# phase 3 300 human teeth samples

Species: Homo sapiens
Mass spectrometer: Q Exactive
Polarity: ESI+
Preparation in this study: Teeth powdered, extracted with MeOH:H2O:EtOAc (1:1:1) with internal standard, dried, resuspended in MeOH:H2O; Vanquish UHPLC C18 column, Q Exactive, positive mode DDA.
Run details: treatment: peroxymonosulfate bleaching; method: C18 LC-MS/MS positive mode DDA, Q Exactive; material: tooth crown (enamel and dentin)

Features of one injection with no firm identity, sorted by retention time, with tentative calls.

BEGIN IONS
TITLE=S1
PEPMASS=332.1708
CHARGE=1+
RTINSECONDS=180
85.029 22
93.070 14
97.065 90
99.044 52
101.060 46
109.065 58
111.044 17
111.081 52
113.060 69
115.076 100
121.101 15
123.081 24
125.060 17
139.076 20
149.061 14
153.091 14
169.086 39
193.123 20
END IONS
Best ion formula, uncertain: C15H26NO7+.
Peaks: 193.123: C12H17O2+; 169.086: C9H13O3+; 153.091: C9H13O2+; 149.061: C9H9O2+; 139.076: C8H11O2+; 125.060: C7H9O2+; 121.101: C9H13+; 115.076: C6H11O2+; 113.060: C6H9O2+; 111.081: C7H11O+; 111.044: C6H7O2+; 109.065: C7H9O+; 101.060: C5H9O2+; 99.044: C5H7O2+; 97.065: C6H9O+; 93.070: C7H9+; 85.029: C4H5O2+

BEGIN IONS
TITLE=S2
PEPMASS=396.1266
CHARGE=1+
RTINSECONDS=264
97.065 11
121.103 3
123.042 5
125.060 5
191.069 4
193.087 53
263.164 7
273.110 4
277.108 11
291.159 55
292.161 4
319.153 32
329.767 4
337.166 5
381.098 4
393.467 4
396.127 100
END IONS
Fragments with one fitting formula: 125.060 C7H9O2+, 97.065 C6H9O+.

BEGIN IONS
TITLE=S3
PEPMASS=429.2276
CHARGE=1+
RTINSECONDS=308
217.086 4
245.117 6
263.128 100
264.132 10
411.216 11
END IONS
Best ion formula, uncertain: C25H33O6+.
Peaks: 411.216: C25H31O5+ loss of H2O; 263.128: C15H19O4+; 245.117: C15H17O3+; 217.086: C13H13O3+

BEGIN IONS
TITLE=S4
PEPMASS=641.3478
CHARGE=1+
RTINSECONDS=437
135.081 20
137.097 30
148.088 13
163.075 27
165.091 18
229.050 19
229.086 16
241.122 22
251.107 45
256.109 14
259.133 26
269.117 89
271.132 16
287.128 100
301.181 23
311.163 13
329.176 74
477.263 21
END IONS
Candidate ion formulas, none certain: C40H49O7+ (score 0.43, explains 97%). Fragments with one fitting formula: 137.097 C9H13O+, 135.081 C9H11O+.
